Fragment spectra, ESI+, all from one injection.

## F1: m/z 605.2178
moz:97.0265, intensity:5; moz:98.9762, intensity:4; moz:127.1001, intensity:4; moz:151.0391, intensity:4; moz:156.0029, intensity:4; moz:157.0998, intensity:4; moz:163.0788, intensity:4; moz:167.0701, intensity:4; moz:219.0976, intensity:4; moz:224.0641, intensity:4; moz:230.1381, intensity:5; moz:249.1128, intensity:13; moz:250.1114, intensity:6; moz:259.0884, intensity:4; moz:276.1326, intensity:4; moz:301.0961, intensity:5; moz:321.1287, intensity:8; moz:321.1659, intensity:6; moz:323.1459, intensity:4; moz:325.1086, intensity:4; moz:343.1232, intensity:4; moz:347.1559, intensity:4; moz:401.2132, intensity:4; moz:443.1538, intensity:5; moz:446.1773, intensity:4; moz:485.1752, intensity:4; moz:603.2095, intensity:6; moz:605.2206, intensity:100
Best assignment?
Tentatively Lyoniresinol 9'-glucoside, COc1cc(C2c3c(cc(OC)c(O)c3OC)CC(CO)C2COC2OC(CO)C(O)C(O)C2O)cc(OC)c1O or a related isomer (C28H38O13, [M+Na]+). It comes off at 2.7 min.

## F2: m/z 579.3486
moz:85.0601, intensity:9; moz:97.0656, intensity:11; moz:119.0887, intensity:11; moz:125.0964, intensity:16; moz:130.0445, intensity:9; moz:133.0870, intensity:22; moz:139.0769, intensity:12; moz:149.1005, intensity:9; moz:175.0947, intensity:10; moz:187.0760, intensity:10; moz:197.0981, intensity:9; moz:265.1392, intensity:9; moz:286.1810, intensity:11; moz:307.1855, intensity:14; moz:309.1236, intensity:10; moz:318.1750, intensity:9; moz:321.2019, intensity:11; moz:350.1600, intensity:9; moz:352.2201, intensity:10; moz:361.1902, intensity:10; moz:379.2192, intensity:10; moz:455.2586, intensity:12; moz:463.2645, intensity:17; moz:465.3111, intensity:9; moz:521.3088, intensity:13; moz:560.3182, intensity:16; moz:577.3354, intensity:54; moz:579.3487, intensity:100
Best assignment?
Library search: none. No formula scored well. Fragments with one fitting formula: 133.0870 C6H13O3+, 97.0656 C6H9O+. Often a marker: 133.0870 (polyethylene glycol unit); isomers are possible. It comes off at 4.5 min.

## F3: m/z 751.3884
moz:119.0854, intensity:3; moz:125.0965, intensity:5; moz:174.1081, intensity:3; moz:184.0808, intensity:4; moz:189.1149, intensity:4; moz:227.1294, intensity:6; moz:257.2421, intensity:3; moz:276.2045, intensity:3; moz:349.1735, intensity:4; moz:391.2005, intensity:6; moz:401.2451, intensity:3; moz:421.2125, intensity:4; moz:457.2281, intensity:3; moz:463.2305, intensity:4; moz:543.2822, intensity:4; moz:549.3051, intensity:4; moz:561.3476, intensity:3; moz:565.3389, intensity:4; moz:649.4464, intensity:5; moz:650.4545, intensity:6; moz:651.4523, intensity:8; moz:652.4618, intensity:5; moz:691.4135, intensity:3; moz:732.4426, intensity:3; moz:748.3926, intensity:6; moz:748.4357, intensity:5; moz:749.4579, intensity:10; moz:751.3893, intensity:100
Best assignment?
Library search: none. No formula scored well. Fragments with one fitting formula: 125.0965 C8H13O+, 119.0854 C9H11+. It comes off at 6.2 min.

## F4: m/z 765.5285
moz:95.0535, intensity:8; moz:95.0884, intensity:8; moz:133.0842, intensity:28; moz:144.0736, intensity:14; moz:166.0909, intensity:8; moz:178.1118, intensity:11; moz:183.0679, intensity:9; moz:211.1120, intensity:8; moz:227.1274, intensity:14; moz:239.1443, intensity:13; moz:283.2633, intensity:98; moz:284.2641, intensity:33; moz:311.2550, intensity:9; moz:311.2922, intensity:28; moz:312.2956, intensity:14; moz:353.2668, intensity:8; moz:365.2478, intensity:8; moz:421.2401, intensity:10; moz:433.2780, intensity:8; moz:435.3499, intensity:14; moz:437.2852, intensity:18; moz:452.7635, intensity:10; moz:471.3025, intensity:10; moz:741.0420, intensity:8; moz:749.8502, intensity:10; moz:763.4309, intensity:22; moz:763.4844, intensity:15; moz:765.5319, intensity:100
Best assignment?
Ion formula probably C38H78NaO13+. Another ion of the same compound would help confirm this. It comes off at 7.1 min.

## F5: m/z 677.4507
moz:89.0616, intensity:4; moz:95.0872, intensity:2; moz:109.1015, intensity:2; moz:117.0891, intensity:2; moz:133.0867, intensity:11, label:C6H13O3+; moz:144.0761, intensity:5; moz:177.1130, intensity:6, label:C8H17O4+; moz:188.1059, intensity:2; moz:221.1386, intensity:3; moz:223.1491, intensity:2; moz:232.1264, intensity:2; moz:283.1739, intensity:2; moz:283.2635, intensity:100, label:C18H35O2+; moz:284.2665, intensity:20; moz:285.2706, intensity:4; moz:311.2941, intensity:28, label:C20H39O2+; moz:312.2954, intensity:6; moz:327.2944, intensity:2; moz:331.1727, intensity:2; moz:333.1880, intensity:4; moz:377.2160, intensity:4, label:C18H33O8+; moz:421.2367, intensity:2; moz:441.2758, intensity:3; moz:499.3609, intensity:2; moz:613.4222, intensity:3; moz:657.3615, intensity:2; moz:675.3737, intensity:6; moz:675.4261, intensity:3
Identity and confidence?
Ion formula probably C35H65O12+. A better scan would help confirm this. It comes off at 7.2 min.
Structure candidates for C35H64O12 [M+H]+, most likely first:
- 6% CCCCCCCCCCCCCCCCCC(=O)OCCOCCOCCOCCOCCOCCOC(=O)CCC(=O)C(=O)O
- 4% OCCOCCOCCOCCOCCOCCOCCOCCOCCOCCOCCCCCCCCCOc1ccccc1
- 90% none of these

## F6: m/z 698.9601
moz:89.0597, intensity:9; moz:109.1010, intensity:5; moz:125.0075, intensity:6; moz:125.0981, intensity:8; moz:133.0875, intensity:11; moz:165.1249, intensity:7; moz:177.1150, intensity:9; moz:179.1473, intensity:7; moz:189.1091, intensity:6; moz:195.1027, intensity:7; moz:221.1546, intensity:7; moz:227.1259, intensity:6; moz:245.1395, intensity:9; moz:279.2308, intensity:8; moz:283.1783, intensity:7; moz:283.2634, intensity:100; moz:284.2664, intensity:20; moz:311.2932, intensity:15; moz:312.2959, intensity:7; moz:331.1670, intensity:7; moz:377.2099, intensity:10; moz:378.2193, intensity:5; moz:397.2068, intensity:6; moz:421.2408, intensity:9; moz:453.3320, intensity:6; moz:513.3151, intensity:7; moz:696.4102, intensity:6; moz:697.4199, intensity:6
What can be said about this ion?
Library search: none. No formula scored well. Fragments with one fitting formula: 109.1010 C8H13+, 89.0597 C4H9O2+. It comes off at 7.2 min.

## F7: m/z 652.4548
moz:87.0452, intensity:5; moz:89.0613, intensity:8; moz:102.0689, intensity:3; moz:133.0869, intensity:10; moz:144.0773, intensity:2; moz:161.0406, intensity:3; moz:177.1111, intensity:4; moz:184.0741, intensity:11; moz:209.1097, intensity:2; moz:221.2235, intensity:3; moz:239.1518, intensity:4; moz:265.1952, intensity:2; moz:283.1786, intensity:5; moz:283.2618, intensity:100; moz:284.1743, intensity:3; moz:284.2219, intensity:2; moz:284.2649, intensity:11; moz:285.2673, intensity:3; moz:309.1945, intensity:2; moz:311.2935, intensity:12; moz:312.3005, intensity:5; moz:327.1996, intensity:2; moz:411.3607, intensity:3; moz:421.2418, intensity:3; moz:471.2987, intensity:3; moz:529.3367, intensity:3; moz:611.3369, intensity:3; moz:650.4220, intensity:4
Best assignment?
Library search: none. Formula candidates: C33H67NO9P+, score 0.24; C40H62NO6+, score 0.08. Fragments with one fitting formula: 133.0869 C6H13O3+. It comes off at 7.2 min.

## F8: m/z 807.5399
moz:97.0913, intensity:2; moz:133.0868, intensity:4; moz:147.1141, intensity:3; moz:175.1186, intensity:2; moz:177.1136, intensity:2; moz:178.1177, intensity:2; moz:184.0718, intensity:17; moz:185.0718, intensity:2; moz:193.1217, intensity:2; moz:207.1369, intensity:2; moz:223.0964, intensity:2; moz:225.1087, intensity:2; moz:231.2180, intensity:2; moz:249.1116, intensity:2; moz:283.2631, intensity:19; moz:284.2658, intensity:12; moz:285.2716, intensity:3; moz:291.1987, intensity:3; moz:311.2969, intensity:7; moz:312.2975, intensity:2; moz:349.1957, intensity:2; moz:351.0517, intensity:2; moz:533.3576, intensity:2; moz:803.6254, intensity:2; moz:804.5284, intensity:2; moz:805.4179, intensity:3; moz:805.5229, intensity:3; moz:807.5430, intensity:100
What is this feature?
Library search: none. No formula scored well. Fragments with one fitting formula: 133.0868 C6H13O3+. Often a marker: 133.0868 (polyethylene glycol unit); isomers are possible. It comes off at 7.4 min.

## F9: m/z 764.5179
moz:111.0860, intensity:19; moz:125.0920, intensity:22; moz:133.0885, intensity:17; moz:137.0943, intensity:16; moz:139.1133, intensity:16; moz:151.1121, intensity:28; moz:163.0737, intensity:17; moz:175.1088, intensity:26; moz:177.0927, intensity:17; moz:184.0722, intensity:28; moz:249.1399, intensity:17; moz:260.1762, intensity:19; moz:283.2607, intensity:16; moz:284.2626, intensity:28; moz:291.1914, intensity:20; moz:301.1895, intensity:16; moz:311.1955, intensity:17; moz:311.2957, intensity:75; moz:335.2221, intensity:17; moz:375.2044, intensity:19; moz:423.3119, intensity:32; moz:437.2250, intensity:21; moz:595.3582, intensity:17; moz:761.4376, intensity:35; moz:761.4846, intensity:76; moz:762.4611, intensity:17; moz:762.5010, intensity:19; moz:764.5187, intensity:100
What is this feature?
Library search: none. No formula scored well. Fragments with one fitting formula: 151.1121 C10H15O+. It comes off at 7.4 min.

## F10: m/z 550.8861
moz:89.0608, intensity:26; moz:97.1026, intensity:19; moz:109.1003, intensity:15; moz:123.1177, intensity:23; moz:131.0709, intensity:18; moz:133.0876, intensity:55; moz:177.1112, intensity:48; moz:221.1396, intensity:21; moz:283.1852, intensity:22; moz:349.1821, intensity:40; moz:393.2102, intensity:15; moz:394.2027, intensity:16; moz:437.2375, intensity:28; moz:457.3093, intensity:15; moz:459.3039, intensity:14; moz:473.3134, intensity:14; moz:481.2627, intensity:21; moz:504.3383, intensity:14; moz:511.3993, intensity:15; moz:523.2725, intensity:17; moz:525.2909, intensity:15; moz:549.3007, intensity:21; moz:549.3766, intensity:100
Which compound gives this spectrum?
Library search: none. No formula scored well. Fragments with one fitting formula: 131.0709 C6H11O3+, 123.1177 C9H15+, 89.0608 C4H9O2+. Often a marker: 89.0608 (polyethylene glycol unit); isomers are possible. It comes off at 7.7 min.

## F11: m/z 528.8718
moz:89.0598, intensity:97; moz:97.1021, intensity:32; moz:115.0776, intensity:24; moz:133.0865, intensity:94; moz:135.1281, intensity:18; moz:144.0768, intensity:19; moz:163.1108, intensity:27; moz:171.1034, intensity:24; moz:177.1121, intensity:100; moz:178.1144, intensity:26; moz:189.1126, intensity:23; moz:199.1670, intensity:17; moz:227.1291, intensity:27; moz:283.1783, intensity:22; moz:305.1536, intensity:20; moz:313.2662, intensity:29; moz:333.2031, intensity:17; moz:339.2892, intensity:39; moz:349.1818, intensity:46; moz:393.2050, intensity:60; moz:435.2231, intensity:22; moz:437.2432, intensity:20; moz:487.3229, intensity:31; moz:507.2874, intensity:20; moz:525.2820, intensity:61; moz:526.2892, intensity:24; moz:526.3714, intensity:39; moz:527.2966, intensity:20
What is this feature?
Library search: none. No formula scored well. Fragments with one fitting formula: 133.0865 C6H13O3+, 97.1021 C7H13+, 89.0598 C4H9O2+. Often a marker: 133.0865 (polyethylene glycol unit), 89.0598 (polyethylene glycol unit); isomers are possible. It comes off at 7.7 min.

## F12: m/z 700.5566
moz:85.1024, intensity:11; moz:89.0613, intensity:46; moz:97.1004, intensity:17, label:C7H13+; moz:117.0914, intensity:24, label:C6H13O2+; moz:125.1314, intensity:9; moz:131.0733, intensity:11; moz:133.0865, intensity:100, label:C6H13O3+; moz:134.0888, intensity:12; moz:155.1763, intensity:10; moz:161.1170, intensity:11, label:C8H17O3+; moz:175.0933, intensity:11; moz:177.1122, intensity:34, label:C8H17O4+; moz:178.1162, intensity:10; moz:221.1378, intensity:18, label:C10H21O5+; moz:225.2568, intensity:16, label:C16H33+; moz:239.1472, intensity:10; moz:267.1216, intensity:10, label:C14H19O5+; moz:269.2859, intensity:19; moz:309.1959, intensity:9; moz:311.2953, intensity:29, label:C20H39O2+; moz:312.2963, intensity:15; moz:313.3130, intensity:26; moz:357.3362, intensity:14, label:C22H45O3+; moz:401.2305, intensity:22; moz:403.2419, intensity:12; moz:459.2788, intensity:15, label:C20H43O11+; moz:683.5331, intensity:13, label:C36H75O11+ (NH3 lost); moz:700.5542, intensity:40, label:C36H78NO11+ (precursor)
Identity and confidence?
C36H78NO11+; most likely C36H74O11 as [M+NH4]+. No structure assigned. It comes off at 7.8 min.
Structure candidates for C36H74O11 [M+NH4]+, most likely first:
- 43% CCCCCCCCCCCCCCCCOCCOCCOCCOCCOCCOCCOCCOCCOCCOCCO
- 10% CCCCCCCCOCCOCCOCCOCCOCCOCCOCCOCCOCCOCCOCCCCCCCC
- 47% none of these

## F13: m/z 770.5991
moz:87.0449, intensity:11, label:C4H7O2+; moz:89.0612, intensity:53; moz:95.0852, intensity:14, label:C7H11+; moz:97.1023, intensity:44; moz:109.1023, intensity:9; moz:111.1180, intensity:26; moz:117.0906, intensity:21, label:C6H13O2+; moz:125.1343, intensity:10; moz:133.0865, intensity:99, label:C6H13O3+; moz:134.0900, intensity:11; moz:139.1495, intensity:9; moz:159.0987, intensity:9; moz:177.1121, intensity:100, label:C8H17O4+; moz:178.1166, intensity:9; moz:184.0730, intensity:9; moz:221.1391, intensity:16, label:C10H21O5+; moz:265.1626, intensity:11; moz:277.2911, intensity:9; moz:283.1758, intensity:10, label:C12H27O7+; moz:311.2925, intensity:19; moz:327.2008, intensity:10, label:C14H31O8+; moz:339.3256, intensity:22, label:C22H43O2+; moz:353.2132, intensity:9, label:C23H29O3+; moz:383.3551, intensity:14, label:C27H45N+•; moz:753.5698, intensity:30, label:C40H81O12+ (NH3 lost); moz:754.5731, intensity:24; moz:755.5606, intensity:12; moz:770.5939, intensity:60, label:C40H84NO12+ (precursor)
Which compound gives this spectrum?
Ion formula probably C40H84NO12+. It comes off at 7.9 min.

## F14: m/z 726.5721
moz:89.0599, intensity:61; moz:95.0862, intensity:10, label:C7H11+; moz:97.1015, intensity:44, label:C7H13+; moz:109.1048, intensity:9; moz:111.1180, intensity:27; moz:117.0908, intensity:9, label:C6H13O2+; moz:123.1200, intensity:14; moz:131.0709, intensity:13, label:C6H11O3+; moz:133.0859, intensity:100; moz:135.1037, intensity:10; moz:175.0935, intensity:11; moz:177.1115, intensity:40; moz:184.0785, intensity:10; moz:207.2114, intensity:11, label:C15H27+; moz:221.1373, intensity:23; moz:223.1499, intensity:12; moz:227.1286, intensity:16, label:C12H19O4+; moz:265.1673, intensity:13, label:C15H23NO3+•; moz:277.2868, intensity:13; moz:278.2460, intensity:17; moz:311.2946, intensity:25, label:C20H39O2+; moz:339.3288, intensity:13; moz:383.3528, intensity:9, label:C24H47O3+; moz:385.2430, intensity:9, label:C17H37O9+; moz:431.2719, intensity:9; moz:459.2790, intensity:17, label:C20H43O11+; moz:709.5453, intensity:27, label:C38H77O11+ (NH3 lost); moz:726.5701, intensity:20, label:C38H80NO11+ (precursor)
Best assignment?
Tentatively CCCCCCCCC=CCCCCCCCCOCCOCCOCCOCCOCCOCCOCCOCCOCCOCCO or a related isomer (C38H76O11, [M+NH4]+). It comes off at 7.9 min.
Structure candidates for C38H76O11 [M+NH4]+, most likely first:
- 39% CCCCCCCCC=CCCCCCCCCOCCOCCOCCOCCOCCOCCOCCOCCOCCOCCO
- 61% none of these

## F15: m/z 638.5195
moz:81.0741, intensity:8; moz:83.0874, intensity:17; moz:89.0601, intensity:53; moz:95.0860, intensity:13, label:C7H11+; moz:97.1021, intensity:24, label:C7H13+; moz:109.1018, intensity:40, label:C8H13+; moz:111.1178, intensity:27, label:C8H15+; moz:117.0908, intensity:9, label:C6H13O2+; moz:123.1152, intensity:8; moz:125.1317, intensity:11, label:C9H17+; moz:133.0858, intensity:100; moz:133.1216, intensity:8, label:C7H17O2+; moz:134.0897, intensity:14; moz:137.1320, intensity:9, label:C10H17+; moz:177.1124, intensity:70; moz:178.1136, intensity:9; moz:195.1250, intensity:11, label:C11H17NO2+•; moz:221.1362, intensity:12; moz:239.1535, intensity:11; moz:277.2878, intensity:12, label:C20H37+; moz:283.1739, intensity:11, label:C12H27O7+; moz:295.3033, intensity:9; moz:311.2942, intensity:8, label:C20H39O2+; moz:327.2009, intensity:9, label:C14H31O8+; moz:371.2267, intensity:20, label:C16H35O9+; moz:621.4903, intensity:38, label:C34H69O9+ (NH3 lost); moz:622.5004, intensity:16; moz:635.4524, intensity:9
Identity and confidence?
Tentatively CCCCCCCCC=CCCCCCCCCOCCOCCOCCOCCOCCOCCOCCOCCO or a related isomer (C34H68O9, [M+NH4]+). It comes off at 7.9 min.
Structure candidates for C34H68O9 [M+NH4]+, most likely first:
- 54% CCCCCCCCC=CCCCCCCCCOCCOCCOCCOCCOCCOCCOCCOCCO
- 14% CCCCCCCCC=CCCCCCCCCC(O)COCCOCCOCCOCCOCCOCCOCCO
- 32% none of these

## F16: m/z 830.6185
moz:133.0891, intensity:8; moz:157.1222, intensity:3; moz:177.1132, intensity:9, label:C8H17O4+; moz:184.0754, intensity:4; moz:217.1517, intensity:3; moz:223.0943, intensity:3; moz:227.1205, intensity:3; moz:283.2597, intensity:3; moz:293.2191, intensity:5; moz:299.1674, intensity:4; moz:307.1841, intensity:3; moz:311.2932, intensity:100, label:C20H39O2+; moz:312.2959, intensity:18; moz:313.2977, intensity:4; moz:331.1546, intensity:3; moz:353.3012, intensity:4; moz:355.3272, intensity:3; moz:374.2463, intensity:3; moz:409.2708, intensity:3; moz:421.3032, intensity:3; moz:501.2745, intensity:4; moz:505.3507, intensity:3; moz:629.3456, intensity:3; moz:639.3720, intensity:3; moz:793.4688, intensity:3; moz:827.5553, intensity:4; moz:828.4948, intensity:3; moz:830.6110, intensity:3, label:C42H88NO14+ (precursor)
What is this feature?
C42H88NO14+; most likely C42H84O14 as [M+NH4]+. No structure assigned. A better scan would help confirm this. It comes off at 8.0 min.
Structure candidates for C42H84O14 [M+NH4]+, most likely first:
- 40% CCCCCCCCCCCCCCCCCC(=O)OCCOCCOCCOCCOCCOCCOCCOCCOCCOCCOCCOCCO
- 3% CC(CCC(C(=O)OCCOCCOCCOCCOCCOCCOCCOCCOCCOCCOCCOCCO)C(C)CC(C)(C)C)CC(C)(C)C
- 57% none of these

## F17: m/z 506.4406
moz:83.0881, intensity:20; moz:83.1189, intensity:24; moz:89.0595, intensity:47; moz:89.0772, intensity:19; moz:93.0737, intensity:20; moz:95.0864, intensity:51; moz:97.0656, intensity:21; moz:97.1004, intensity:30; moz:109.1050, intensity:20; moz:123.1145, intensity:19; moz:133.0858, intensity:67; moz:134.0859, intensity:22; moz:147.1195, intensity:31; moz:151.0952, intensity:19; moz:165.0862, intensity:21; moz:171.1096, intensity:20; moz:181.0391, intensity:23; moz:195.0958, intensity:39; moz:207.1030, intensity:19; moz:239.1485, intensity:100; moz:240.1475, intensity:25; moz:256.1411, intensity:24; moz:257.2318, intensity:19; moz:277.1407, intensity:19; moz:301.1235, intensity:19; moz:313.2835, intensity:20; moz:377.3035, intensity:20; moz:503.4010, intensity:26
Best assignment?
Ion formula C28H60NO6+; adduct and structure open. A better scan would help confirm this. It comes off at 8.0 min.

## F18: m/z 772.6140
moz:89.0608, intensity:65; moz:97.1006, intensity:13, label:C7H13+; moz:117.0911, intensity:21, label:C6H13O2+; moz:131.0694, intensity:16, label:C6H11O3+; moz:133.0867, intensity:100, label:C6H13O3+; moz:135.1020, intensity:16, label:C6H15O3+; moz:177.1120, intensity:70, label:C8H17O4+; moz:183.2110, intensity:15, label:C13H27+; moz:184.0692, intensity:15; moz:221.1380, intensity:39, label:C10H21O5+; moz:227.1260, intensity:18; moz:233.1221, intensity:12; moz:283.1732, intensity:15; moz:309.1883, intensity:13; moz:311.2955, intensity:32, label:C20H39O2+; moz:341.3395, intensity:35, label:C22H45O2+; moz:385.3592, intensity:16; moz:419.2408, intensity:14; moz:421.2444, intensity:12, label:C20H37O9+; moz:503.3067, intensity:12, label:C22H47O12+; moz:519.3080, intensity:12; moz:615.4299, intensity:12, label:C30H63O12+; moz:755.5914, intensity:43, label:C40H83O12+ (NH3 lost); moz:756.5886, intensity:25; moz:757.5972, intensity:13; moz:769.5397, intensity:12; moz:770.5718, intensity:12; moz:772.6151, intensity:62, label:C40H86NO12+ (precursor)
Annotation?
C40H86NO12+; most likely C40H82O12 as [M+NH4]+. No structure assigned. It comes off at 8.3 min.
Structure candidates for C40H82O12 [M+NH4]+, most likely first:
- 15% CCCCCCCCCCCCCCCCCCOCCOCCOCCOCCOCCOCCOCCOCCOCCOCCOCCO
- 85% none of these

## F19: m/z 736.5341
moz:123.0448, intensity:4, label:C7H7O2+; moz:169.1229, intensity:4, label:C10H17O2+; moz:181.1574, intensity:4, label:C10H22NaO+; moz:219.1445, intensity:4; moz:229.1636, intensity:4; moz:233.1138, intensity:5, label:C12H18NaO3+; moz:263.1285, intensity:5, label:C15H19O4+; moz:267.1643, intensity:6; moz:305.1378, intensity:6; moz:311.2917, intensity:6; moz:320.2951, intensity:4, label:C21H38NO+; moz:350.2018, intensity:6; moz:371.2480, intensity:4, label:C23H33NO3+•; moz:421.2244, intensity:5; moz:437.2380, intensity:5, label:C21H36NNaO7+•; moz:445.2991, intensity:4; moz:481.3903, intensity:4, label:C29H53O5+; moz:482.3096, intensity:6; moz:521.3400, intensity:4; moz:533.3890, intensity:5; moz:534.3866, intensity:6; moz:601.4432, intensity:8; moz:671.4697, intensity:4; moz:701.4659, intensity:7; moz:733.4846, intensity:8; moz:734.5027, intensity:12; moz:734.8757, intensity:4; moz:736.5345, intensity:100, label:C40H75NNaO9+ (precursor)
Annotation?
Ion formula C40H75NNaO9+; adduct and structure open. Another ion of the same compound would help confirm this. It comes off at 8.5 min.

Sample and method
Organism or sample type: Homo sapiens
Mass spectrometer: maXis
Study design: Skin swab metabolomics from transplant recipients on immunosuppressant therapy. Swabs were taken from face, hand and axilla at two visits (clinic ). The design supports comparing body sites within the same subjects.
Time: lab visit
Extract: methanol 100%
Treatment: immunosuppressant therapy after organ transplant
Side: Right
Method: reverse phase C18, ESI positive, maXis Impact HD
Material: hand skin swab
Clinical group: transplant recipients, chronic illness
Data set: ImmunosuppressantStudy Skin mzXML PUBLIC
